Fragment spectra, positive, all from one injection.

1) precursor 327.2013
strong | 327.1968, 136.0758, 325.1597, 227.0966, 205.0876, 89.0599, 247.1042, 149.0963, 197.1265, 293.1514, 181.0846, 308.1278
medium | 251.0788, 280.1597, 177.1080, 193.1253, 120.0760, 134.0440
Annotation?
Small ions: 89.0599 C4H9O2+. Often a marker: 89.0599 (polyethylene glycol unit); isomers are possible. Retention time: 148 s.

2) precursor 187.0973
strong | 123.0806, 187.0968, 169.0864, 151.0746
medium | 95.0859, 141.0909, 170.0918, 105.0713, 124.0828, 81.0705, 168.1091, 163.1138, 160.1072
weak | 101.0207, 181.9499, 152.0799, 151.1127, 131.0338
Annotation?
C9H15O4+; most likely C9H14O4 as [M+H]+. No structure assigned. (p = 0.90). Retention time: 148 s.
Peaks: 187.0968 = C9H15O4+ (precursor); 169.0864 = C9H13O3+; 151.0746 = C9H11O2+; 141.0909 = C8H13O2+; 131.0338 = C5H7O4+; 123.0806 = C8H11O+; 105.0713 = C8H9+; 95.0859 = C7H11+; 81.0705 = C6H9+

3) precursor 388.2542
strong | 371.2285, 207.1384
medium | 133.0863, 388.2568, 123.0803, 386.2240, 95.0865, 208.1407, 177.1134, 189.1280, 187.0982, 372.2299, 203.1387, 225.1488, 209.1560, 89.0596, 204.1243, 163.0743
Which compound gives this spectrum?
[M+NH4]+ of C16H34O9, probably Octaethylene glycol, OCCOCCOCCOCCOCCOCCOCCOCCO. Class: Organooxygen compounds. (p = 0.79). Retention time: 149 s.
Peaks: 388.2568 = C16H38NO9+ (precursor); 371.2285 = C16H35O9+; 225.1488 = C13H21O3+; 207.1384 = C13H19O2+; 204.1243 = C9H18NO4+; 189.1280 = C13H17O+; 187.0982 = C9H15O4+; 177.1134 = C8H17O4+ (*CCOCCOCCOCCO); 163.0743 = C10H11O2+; 133.0863 = C6H13O3+ (*CCOCCOCCO); 123.0803 = C8H11O+; 95.0865 = C7H11+; 89.0596 = C4H9O2+ (*CCOCCO)
Chance of each structure for C16H34O9 [M+NH4]+: Octaethylene glycol, OCCOCCOCCOCCOCCOCCOCCOCCO, p=79%; other, p=21%

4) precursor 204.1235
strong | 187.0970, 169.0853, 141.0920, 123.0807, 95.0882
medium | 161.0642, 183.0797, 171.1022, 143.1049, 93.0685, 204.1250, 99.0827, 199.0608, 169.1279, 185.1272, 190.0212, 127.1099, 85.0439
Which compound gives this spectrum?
Ion formula C9H18NO4+; adduct and structure open. Some main peaks are unassigned, so the spectrum may be mixed. Retention time: 153 s.

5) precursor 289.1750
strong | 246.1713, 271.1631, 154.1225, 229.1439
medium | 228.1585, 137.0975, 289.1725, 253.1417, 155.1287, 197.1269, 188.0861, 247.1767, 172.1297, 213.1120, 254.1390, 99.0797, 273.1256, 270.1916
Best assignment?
Neutral losses: H2O to 271.1631, H2O + NH3 to 254.1390. Candidate ion formulas, none certain: C13H25N2O5+, score 0.84. If right, neutral C13H24N2O5, [M+H]+. Under C13H25N2O5+: fragment formulas: 271.1631 C13H23N2O4+, 254.1390 C13H20NO4+, 246.1713 C12H24NO4+, 229.1439 C12H21O4+, 228.1585 C12H22NO3+, 213.1120 C11H17O4+, 197.1269 C10H17N2O2+, 154.1225 C9H16NO+, 137.0975 C9H13O+, 99.0797 C6H11O+. Retention time: 154 s.

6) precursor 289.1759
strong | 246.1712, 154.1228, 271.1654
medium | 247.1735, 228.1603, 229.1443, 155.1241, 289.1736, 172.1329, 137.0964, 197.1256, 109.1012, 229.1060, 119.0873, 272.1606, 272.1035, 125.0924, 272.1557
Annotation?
Neutral losses: H2O to 271.1654, HNCO to 246.1712. Candidate ion formulas, none certain: C13H25N2O5+, score 0.85. If right, neutral C13H24N2O5, [M+H]+. Under C13H25N2O5+: peaks explained: 271.1654 C13H23N2O4+, 246.1712 C12H24NO4+, 229.1443 C12H21O4+, 229.1060 C11H17O5+, 228.1603 C12H22NO3+, 172.1329 C9H18NO2+, 154.1228 C9H16NO+, 137.0964 C9H13O+, 109.1012 C8H13+. Retention time: 157 s.

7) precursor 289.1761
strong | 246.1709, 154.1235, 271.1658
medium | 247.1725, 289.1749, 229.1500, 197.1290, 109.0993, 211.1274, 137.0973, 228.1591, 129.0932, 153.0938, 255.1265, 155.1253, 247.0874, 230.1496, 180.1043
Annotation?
Neutral losses: H2O to 271.1658, HNCO to 246.1709, C6H6 to 211.1274. Candidate ion formulas, none certain: C13H25N2O5+, score 0.91. If right, neutral C13H24N2O5, [M+H]+. Under C13H25N2O5+: peaks explained: 271.1658 C13H23N2O4+, 246.1709 C12H24NO4+, 228.1591 C12H22NO3+, 211.1274 C7H19N2O5+, 197.1290 C10H17N2O2+, 154.1235 C9H16NO+, 137.0973 C9H13O+. Retention time: 158 s.

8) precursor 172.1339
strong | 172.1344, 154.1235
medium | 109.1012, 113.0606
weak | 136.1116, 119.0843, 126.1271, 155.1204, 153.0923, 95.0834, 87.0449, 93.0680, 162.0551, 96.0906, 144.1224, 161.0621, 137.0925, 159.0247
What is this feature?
[M+H]+ of C9H17NO2; best candidate, uncertain: gabapentin, NCC1(CC(=O)O)CCCCC1. (p = 0.56). Retention time: 159 s.
Peaks: 172.1344 = C9H18NO2+ (precursor); 154.1235 = C9H16NO+; 136.1116 = C9H14N+; 126.1271 = C8H16N+; 119.0843 = C9H11+; 113.0606 = C6H9O2+; 109.1012 = C8H13+; 87.0449 = C4H7O2+
Chance of each structure for C9H17NO2 [M+H]+: gabapentin, NCC1(CC(=O)O)CCCCC1, p=56%; 7-amino-2-ethylideneheptanoic acid, CC=C(CCCCCN)C(=O)O, p=6%; other, p=38%

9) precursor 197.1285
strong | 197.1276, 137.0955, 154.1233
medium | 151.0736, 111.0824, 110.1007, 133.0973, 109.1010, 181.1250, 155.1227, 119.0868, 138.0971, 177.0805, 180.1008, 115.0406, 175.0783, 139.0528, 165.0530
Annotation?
Tentative composition C10H17N2O2+. (p = 0.73). Retention time: 160 s.
Peaks: 197.1276 = C10H17N2O2+ (precursor); 180.1008 = C10H14NO2+; 154.1233 = C9H16NO+; 137.0955 = C9H13O+; 133.0973 = C5H13N2O2+; 119.0868 = C9H11+; 109.1010 = C8H13+

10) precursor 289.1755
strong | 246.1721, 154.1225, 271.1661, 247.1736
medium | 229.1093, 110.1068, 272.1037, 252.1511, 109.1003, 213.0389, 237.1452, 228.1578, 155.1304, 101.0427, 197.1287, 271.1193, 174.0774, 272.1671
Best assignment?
Tentative composition C13H25N2O5+. This spectrum alone may not be enough to confirm it. (p = 0.57). Retention time: 160 s.
Peaks: 271.1661 = C13H23N2O4+; 246.1721 = C12H24NO4+; 237.1452 = C9H21N2O5+; 229.1093 = C11H17O5+; 228.1578 = C12H22NO3+; 197.1287 = C10H17N2O2+; 174.0774 = C7H12NO4+; 154.1225 = C9H16NO+; 109.1003 = C8H13+

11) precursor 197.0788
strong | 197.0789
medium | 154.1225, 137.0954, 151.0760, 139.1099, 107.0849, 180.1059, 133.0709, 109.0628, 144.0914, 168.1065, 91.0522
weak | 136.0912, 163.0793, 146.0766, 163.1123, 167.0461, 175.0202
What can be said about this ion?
Tentative composition C8H14NaO4+. Another ion of the same compound would help confirm this. Retention time: 161 s.

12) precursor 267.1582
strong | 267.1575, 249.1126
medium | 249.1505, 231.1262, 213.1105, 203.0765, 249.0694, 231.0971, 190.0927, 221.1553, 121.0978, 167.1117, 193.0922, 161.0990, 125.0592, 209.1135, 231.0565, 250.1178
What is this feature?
Tentative composition C15H23O4+. This spectrum alone may not be enough to confirm it. Retention time: 163 s.

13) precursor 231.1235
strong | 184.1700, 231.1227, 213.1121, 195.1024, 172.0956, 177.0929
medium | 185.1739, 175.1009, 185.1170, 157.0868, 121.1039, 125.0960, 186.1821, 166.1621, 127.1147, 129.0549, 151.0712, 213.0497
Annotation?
Ion formula C11H19O5+; adduct and structure open. A better scan would help confirm this. Some main peaks are unassigned, so the spectrum may be mixed. Retention time: 164 s.

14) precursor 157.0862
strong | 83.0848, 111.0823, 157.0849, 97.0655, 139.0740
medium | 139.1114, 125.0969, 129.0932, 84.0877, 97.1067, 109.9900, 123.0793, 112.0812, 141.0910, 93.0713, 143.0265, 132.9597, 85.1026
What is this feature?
Ion formula C8H13O3+; adduct and structure open. A better scan would help confirm this. Retention time: 166 s.

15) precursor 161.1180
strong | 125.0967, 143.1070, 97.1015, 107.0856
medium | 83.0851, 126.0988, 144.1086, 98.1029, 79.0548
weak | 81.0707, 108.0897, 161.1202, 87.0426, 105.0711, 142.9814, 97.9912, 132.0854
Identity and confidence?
Ion formula C8H17O3+; adduct and structure open. A better scan would help confirm this. (p = 0.96). Retention time: 168 s.
Peaks: 143.1070 = C8H15O2+; 125.0967 = C8H13O+; 107.0856 = C8H11+; 97.1015 = C7H13+; 83.0851 = C6H11+; 81.0707 = C6H9+; 79.0548 = C6H7+

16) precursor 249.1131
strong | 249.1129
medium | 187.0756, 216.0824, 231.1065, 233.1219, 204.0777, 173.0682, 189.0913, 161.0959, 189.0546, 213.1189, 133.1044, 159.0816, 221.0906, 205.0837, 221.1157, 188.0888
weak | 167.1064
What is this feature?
Tentative composition C14H17O4+. Retention time: 172 s.

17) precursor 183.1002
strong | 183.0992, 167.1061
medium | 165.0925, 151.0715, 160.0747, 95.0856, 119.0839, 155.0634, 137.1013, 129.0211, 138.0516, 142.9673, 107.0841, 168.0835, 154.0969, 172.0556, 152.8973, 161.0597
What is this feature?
Ion formula C8H16NaO3+; adduct and structure open. Another ion of the same compound would help confirm this. Some main peaks are unassigned, so the spectrum may be mixed. Retention time: 173 s.

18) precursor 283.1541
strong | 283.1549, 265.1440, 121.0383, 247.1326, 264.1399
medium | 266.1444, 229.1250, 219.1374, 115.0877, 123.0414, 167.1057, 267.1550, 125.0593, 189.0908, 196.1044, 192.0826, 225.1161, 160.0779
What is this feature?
C15H23O5+; most likely C15H22O5 as [M+H]+. No structure assigned. Retention time: 174 s.

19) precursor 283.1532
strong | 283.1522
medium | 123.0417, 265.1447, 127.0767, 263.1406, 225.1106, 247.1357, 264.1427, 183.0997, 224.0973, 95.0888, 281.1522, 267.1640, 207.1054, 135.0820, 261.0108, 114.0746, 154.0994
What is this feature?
Tentative composition C15H23O5+. A better scan would help confirm this. Retention time: 175 s.

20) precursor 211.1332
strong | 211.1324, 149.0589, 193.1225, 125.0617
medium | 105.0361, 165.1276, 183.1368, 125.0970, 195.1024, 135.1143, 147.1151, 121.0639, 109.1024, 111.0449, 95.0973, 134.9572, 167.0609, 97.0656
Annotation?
Ion formula C12H19O3+; adduct and structure open. Retention time: 177 s.

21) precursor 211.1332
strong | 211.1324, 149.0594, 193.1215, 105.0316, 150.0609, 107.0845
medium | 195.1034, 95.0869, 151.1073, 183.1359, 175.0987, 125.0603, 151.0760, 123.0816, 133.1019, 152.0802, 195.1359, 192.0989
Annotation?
Ion formula C12H19O3+; adduct and structure open. Retention time: 178 s.

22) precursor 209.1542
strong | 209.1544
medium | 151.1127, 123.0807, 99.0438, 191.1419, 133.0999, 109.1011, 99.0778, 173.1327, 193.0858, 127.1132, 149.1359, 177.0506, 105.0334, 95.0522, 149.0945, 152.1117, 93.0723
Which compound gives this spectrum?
Ion formula C13H21O2+; adduct and structure open. Retention time: 184 s.

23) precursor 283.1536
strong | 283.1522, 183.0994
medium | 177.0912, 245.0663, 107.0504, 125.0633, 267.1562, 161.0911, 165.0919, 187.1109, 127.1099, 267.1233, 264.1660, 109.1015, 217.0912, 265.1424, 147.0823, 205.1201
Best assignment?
Tentative composition C15H23O5+. Retention time: 194 s.

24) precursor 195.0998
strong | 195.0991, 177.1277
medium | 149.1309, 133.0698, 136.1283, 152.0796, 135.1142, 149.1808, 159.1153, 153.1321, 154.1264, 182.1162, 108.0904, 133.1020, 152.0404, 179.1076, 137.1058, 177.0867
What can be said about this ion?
Ion formula C9H16NaO3+; adduct and structure open. Another ion of the same compound would help confirm this. Retention time: 205 s.

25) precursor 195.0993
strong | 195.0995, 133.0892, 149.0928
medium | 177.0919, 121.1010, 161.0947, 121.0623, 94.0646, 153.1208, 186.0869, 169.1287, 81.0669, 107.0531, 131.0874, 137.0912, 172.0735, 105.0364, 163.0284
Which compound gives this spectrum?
Ion formula C9H16NaO3+; adduct and structure open. Another ion of the same compound would help confirm this. Some main peaks are unassigned, so the spectrum may be mixed. Retention time: 206 s.

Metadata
Species: Homo sapiens
Instrument: maXis (Bruker Daltonics maXis series)
Preparation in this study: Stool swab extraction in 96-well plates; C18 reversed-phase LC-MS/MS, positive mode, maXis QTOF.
Material: human stool
Project: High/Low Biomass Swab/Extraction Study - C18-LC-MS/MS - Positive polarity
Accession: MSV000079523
